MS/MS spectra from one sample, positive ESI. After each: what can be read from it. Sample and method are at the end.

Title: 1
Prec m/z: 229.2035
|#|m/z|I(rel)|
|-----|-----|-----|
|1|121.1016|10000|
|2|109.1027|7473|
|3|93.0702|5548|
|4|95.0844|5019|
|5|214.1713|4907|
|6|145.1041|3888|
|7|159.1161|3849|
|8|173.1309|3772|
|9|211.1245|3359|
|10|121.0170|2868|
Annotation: No confident match or formula. Retention 15.8 min.

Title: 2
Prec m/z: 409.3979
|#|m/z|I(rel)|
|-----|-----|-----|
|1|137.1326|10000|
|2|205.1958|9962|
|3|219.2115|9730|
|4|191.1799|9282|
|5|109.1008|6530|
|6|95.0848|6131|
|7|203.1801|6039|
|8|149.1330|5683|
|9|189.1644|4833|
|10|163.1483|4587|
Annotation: Fragments with one fitting formula: 149.1330 C11H17+. Retention 15.8 min.

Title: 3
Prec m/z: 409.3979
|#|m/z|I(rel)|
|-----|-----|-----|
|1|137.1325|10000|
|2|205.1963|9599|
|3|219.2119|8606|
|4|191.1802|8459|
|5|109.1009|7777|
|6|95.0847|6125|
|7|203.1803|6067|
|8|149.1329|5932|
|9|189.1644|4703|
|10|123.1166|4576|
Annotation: Fragments with one fitting formula: 149.1329 C11H17+. Retention 15.8 min.

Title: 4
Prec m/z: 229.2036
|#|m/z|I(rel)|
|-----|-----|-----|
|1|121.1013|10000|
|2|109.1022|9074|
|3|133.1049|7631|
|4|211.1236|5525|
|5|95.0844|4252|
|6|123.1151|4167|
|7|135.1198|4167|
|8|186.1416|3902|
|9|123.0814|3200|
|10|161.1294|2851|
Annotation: Unknown. Retention 15.9 min.

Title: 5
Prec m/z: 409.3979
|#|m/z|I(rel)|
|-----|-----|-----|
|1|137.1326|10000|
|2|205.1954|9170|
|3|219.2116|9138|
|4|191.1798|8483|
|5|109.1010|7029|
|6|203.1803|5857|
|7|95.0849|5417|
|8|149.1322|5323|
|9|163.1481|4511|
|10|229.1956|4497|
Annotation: Unknown. Retention 15.8 min.

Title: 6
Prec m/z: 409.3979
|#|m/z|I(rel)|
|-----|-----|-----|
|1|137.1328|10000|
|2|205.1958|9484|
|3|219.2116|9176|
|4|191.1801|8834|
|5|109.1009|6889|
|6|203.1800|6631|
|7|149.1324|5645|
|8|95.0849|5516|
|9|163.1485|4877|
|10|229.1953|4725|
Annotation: Fragments with one fitting formula: 163.1485 C12H19+, 137.1328 C10H17+. Retention 15.8 min.

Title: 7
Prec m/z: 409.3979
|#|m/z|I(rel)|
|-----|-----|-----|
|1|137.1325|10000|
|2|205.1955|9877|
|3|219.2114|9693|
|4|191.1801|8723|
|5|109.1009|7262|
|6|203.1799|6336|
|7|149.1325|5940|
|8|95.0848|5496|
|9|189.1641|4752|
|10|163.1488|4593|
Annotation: Fragments with one fitting formula: 163.1488 C12H19+. Retention 15.8 min.

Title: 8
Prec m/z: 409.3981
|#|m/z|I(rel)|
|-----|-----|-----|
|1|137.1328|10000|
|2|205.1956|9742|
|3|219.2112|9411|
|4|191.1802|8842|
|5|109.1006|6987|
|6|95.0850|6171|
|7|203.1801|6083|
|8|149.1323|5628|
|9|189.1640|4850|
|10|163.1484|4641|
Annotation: Fragments with one fitting formula: 163.1484 C12H19+, 137.1328 C10H17+. Retention 15.8 min.

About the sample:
Source given for the study: eudicotyledons
Mass spectrometer: Maxis II q-TOF
Preparation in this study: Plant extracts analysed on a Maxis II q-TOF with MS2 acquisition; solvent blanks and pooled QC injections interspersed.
Dataset: Various plant parts
